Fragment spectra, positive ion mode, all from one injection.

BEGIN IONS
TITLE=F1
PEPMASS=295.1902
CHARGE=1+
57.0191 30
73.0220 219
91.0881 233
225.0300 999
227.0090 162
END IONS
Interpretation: Reads as siloxane background ion. This scan alone may not settle the call. (p = 0.93). Retention 3386 s.

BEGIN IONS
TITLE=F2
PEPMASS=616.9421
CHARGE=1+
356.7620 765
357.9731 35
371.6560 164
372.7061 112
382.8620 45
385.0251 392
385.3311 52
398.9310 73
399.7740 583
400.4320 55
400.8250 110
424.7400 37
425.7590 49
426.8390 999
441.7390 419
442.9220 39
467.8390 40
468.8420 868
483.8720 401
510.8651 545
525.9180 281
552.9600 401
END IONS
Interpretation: Reads as inorganic or metal-containing ion. (p = 0.65). Retention 3386 s.

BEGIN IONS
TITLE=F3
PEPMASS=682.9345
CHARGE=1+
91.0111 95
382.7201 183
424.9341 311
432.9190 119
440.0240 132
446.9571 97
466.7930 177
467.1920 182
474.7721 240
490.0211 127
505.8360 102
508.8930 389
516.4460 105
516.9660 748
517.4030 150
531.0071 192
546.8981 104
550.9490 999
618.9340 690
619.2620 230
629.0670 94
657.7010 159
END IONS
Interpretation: Reads as inorganic or metal-containing ion. (p = 0.65). Retention 3386 s.

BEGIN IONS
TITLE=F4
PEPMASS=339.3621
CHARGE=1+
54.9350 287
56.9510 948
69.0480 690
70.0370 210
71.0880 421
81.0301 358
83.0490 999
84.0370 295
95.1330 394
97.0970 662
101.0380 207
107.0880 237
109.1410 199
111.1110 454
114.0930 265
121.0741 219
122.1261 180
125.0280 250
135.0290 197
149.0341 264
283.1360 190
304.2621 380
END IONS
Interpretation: No confident match or formula. Retention 3386 s.

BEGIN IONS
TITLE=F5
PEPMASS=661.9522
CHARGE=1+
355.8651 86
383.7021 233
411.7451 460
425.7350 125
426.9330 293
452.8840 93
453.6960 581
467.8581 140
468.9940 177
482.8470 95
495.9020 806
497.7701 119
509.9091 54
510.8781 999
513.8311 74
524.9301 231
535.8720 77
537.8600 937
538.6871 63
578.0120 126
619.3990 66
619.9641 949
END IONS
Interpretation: Reads as inorganic or metal-containing ion. (p = 0.65). Retention 3386 s.

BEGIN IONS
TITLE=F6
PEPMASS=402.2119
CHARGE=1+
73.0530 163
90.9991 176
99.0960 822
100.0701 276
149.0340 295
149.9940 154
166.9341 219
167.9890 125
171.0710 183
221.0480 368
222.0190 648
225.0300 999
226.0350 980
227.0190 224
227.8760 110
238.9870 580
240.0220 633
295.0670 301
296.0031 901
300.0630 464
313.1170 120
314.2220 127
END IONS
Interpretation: Reads as siloxane background ion. This scan alone may not settle the call. (p = 0.93). Retention 3386 s.

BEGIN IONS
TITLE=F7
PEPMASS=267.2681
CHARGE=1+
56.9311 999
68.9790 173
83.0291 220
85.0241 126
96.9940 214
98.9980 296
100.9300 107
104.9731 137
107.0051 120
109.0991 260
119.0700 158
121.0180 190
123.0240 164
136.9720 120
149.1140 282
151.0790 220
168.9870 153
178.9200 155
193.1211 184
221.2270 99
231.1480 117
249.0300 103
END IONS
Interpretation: Unassigned. Retention 3385 s.

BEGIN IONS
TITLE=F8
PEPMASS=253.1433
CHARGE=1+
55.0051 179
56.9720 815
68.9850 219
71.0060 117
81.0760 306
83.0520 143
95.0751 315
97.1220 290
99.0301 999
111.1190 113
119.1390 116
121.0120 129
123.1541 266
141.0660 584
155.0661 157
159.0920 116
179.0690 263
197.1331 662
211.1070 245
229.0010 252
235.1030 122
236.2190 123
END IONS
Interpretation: Best ion formula, uncertain: C14H21O4+. The call may need more than this one scan. Much of the strong signal is not assigned to this ion. Retention 3385 s.

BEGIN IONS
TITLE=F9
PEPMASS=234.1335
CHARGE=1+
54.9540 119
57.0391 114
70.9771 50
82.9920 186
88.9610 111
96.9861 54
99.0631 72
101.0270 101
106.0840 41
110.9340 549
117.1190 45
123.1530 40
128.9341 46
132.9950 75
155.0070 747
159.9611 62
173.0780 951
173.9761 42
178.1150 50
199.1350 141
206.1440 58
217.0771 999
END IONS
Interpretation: Best ion formula, uncertain: C10H20NO5+. This scan alone may not settle the call. Much of the strong signal is not assigned to this ion. Retention 3385 s.

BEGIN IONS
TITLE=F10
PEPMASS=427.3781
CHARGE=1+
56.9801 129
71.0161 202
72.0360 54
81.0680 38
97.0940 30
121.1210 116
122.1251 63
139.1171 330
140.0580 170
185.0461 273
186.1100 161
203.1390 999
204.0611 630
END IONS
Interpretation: Ion formula C26H51O4+; adduct and structure open. This scan alone may not settle the call. Much of the strong signal is not assigned to this ion. Retention 3386 s.

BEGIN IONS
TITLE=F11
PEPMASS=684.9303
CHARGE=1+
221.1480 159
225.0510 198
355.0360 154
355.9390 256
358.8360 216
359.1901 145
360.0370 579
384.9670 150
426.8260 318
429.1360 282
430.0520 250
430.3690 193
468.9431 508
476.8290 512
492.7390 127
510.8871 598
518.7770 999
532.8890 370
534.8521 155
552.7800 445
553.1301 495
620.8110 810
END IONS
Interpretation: Reads as inorganic or metal-containing ion. (p = 0.65). Retention 3385 s.

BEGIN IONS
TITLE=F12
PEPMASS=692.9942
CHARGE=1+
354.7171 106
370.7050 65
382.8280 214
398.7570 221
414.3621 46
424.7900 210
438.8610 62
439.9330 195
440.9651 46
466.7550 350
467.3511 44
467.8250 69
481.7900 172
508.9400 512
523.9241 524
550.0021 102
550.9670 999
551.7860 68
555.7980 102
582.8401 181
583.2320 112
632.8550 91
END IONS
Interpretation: Reads as inorganic or metal-containing ion. (p = 0.65). Retention 3386 s.

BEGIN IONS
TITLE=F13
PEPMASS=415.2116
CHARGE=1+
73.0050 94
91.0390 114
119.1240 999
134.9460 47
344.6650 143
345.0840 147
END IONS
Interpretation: Best ion formula, uncertain: C24H31O6+. This scan alone may not settle the call. Much of the strong signal is not assigned to this ion. Retention 3385 s.

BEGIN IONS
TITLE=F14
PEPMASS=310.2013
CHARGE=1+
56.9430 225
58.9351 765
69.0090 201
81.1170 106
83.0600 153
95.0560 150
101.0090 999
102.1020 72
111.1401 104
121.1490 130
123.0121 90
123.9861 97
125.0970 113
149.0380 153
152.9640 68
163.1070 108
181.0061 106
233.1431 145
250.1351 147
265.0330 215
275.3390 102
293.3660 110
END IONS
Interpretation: Best ion formula, uncertain: C17H28NO4+. Much of the strong signal is not assigned to this ion. Retention 3385 s.

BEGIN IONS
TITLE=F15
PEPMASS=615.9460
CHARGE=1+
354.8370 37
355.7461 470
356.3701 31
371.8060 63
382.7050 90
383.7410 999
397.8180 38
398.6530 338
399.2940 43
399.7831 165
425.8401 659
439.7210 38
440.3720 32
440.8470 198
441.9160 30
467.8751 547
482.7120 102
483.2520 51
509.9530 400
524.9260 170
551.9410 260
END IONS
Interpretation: Reads as inorganic or metal-containing ion. (p = 0.65). Retention 3386 s.

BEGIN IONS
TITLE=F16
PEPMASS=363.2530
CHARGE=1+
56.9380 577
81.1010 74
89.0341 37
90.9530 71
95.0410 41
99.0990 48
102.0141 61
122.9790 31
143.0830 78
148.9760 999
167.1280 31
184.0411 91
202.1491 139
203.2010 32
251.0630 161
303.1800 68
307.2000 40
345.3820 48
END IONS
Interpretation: Best ion formula, uncertain: C22H35O4+. Much of the strong signal is not assigned to this ion. Retention 3385 s.

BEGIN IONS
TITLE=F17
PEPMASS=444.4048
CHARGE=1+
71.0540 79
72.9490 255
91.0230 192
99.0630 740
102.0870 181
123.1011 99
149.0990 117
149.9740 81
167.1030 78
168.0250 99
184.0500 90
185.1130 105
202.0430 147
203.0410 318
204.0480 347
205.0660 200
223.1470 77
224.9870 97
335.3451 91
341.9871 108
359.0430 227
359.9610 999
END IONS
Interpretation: Best ion formula, uncertain: C26H54NO4+. Much of the strong signal is not assigned to this ion. Retention 3385 s.

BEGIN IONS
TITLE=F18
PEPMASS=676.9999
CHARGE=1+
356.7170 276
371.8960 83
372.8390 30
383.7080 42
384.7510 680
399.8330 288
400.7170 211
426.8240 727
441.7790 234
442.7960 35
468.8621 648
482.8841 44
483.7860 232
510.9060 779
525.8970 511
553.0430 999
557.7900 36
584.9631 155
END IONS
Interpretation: Reads as inorganic or metal-containing ion. (p = 0.65). Retention 3386 s.

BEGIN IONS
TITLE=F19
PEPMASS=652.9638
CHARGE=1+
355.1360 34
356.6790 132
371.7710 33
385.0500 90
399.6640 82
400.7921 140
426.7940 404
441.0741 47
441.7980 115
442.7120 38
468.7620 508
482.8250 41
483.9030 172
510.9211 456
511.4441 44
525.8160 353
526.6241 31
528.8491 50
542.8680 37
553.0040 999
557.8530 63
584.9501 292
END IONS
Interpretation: Reads as inorganic or metal-containing ion. (p = 0.65). Retention 3386 s.

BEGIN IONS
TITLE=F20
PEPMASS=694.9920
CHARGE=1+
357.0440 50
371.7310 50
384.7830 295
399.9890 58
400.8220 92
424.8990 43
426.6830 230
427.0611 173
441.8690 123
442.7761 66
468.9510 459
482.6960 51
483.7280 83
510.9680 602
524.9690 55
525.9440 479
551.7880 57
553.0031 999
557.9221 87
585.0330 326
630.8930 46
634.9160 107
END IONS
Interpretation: Reads as inorganic or metal-containing ion. (p = 0.65). Retention 3385 s.

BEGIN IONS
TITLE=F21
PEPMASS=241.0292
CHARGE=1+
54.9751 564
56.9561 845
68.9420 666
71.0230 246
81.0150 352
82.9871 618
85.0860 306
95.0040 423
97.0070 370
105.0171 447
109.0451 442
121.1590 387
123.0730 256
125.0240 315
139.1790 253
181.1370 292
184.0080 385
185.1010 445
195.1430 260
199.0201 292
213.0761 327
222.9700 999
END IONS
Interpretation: No confident match or formula. Retention 3385 s.

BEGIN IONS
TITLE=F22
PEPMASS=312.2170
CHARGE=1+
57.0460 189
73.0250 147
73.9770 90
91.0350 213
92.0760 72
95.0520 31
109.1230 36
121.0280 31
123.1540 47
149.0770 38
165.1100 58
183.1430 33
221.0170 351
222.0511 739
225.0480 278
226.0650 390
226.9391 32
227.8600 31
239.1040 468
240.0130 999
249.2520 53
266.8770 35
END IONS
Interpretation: Best ion formula, uncertain: C17H30NO4+. Much of the strong signal is not assigned to this ion. Retention 3385 s.

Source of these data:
Sample origin: Homo sapiens
MS platform: Orbitrap Eclipse
This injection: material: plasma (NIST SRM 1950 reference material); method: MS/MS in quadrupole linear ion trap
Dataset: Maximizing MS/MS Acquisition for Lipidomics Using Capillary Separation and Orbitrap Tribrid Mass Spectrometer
Tags: lipidomics, nanoLC, tribrid instrument
